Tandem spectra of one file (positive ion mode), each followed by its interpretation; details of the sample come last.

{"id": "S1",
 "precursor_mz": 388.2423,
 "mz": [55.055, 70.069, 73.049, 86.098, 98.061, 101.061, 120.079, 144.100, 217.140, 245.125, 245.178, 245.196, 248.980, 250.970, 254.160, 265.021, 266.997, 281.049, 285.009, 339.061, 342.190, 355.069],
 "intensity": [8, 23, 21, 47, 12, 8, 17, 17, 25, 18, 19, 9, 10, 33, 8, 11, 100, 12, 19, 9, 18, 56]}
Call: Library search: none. Formula: undetermined. Low-mass fragments fit 101.061 C5H9O2+, 98.061 C5H8NO+, 86.098 C5H12N+, 55.055 C4H7+. Possible markers: 86.098 (leucine or isoleucine immonium). It comes off at 13.5 min.

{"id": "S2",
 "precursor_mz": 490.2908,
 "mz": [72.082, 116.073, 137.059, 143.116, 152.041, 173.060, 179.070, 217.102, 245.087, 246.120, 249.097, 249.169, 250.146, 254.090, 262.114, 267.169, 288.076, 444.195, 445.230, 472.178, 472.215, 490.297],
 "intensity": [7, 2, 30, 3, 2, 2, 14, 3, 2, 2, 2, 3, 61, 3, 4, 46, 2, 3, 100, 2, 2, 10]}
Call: Ion formula probably C26H40N3O6+. (p = 0.55). It comes off at 13.5 min.
Peak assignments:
72.082: C4H10N+
137.059: C8H9O2+
179.070: C10H11O3+
250.146: C14H20NO3+
490.297: C26H40N3O6+ (precursor)

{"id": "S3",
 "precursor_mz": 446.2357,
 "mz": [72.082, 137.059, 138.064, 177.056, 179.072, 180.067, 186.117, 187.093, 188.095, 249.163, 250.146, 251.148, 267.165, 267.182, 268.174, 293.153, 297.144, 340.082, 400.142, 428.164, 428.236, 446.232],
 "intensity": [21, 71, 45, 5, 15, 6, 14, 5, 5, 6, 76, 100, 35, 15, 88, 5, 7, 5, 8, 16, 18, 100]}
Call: Ion formula C24H33N2O6+; adduct and structure open. What was isolated is the M+1 isotope of that ion. It comes off at 13.5 min.

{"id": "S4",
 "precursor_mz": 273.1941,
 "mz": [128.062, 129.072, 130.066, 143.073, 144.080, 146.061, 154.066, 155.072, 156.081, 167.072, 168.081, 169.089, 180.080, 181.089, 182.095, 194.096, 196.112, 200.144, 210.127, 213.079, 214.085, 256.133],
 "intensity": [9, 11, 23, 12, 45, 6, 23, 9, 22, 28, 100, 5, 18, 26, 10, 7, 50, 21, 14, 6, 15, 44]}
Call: C17H25N2O+; most likely C17H24N2O as [M+H]+. No structure assigned. Much of the strong signal is not assigned to this ion. It comes off at 13.5 min.

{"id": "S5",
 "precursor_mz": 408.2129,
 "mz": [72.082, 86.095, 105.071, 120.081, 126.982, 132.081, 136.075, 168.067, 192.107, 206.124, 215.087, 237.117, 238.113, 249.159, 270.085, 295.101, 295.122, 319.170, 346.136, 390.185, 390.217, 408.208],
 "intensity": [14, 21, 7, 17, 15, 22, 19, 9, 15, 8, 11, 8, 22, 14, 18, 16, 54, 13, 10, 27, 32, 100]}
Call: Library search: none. Formula: undetermined. Low-mass fragments fit 132.081 C9H10N+, 120.081 C8H10N+, 105.071 C8H9+, 72.082 C4H10N+. Possible markers: 120.081 (phenylalanine immonium). It comes off at 13.5 min.

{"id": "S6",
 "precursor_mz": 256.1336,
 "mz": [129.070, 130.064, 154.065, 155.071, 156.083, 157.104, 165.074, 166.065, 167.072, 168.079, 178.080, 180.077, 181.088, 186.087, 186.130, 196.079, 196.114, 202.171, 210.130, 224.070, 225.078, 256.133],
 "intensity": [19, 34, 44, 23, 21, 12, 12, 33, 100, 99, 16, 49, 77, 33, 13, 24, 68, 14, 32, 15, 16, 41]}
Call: C16H18NO2+; most likely C16H17NO2 as [M+H]+. No structure assigned. It comes off at 13.5 min.

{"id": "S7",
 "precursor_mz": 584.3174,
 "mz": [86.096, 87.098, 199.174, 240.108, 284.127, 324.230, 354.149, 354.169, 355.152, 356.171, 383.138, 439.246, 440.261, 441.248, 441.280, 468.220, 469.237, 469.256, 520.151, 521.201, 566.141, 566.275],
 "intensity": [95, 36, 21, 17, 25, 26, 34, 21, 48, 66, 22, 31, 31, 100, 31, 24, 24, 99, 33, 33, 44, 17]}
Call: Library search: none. Formula: undetermined. Low-mass fragments fit 86.096 C5H12N+. Possible markers: 86.096 (leucine or isoleucine immonium). It comes off at 13.5 min.

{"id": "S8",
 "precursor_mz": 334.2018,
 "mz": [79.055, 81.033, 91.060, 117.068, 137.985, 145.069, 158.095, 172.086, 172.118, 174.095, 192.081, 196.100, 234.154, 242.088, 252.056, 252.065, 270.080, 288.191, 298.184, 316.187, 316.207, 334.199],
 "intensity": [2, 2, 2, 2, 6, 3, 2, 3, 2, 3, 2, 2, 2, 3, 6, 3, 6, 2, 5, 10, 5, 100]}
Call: Ion formula probably C19H28NO4+. It comes off at 13.5 min.

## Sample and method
Source given for the study: vinegar
MS platform: Agilent 5977B,  TripleTOF5600
Sample: material: commercial vinegar
Dataset: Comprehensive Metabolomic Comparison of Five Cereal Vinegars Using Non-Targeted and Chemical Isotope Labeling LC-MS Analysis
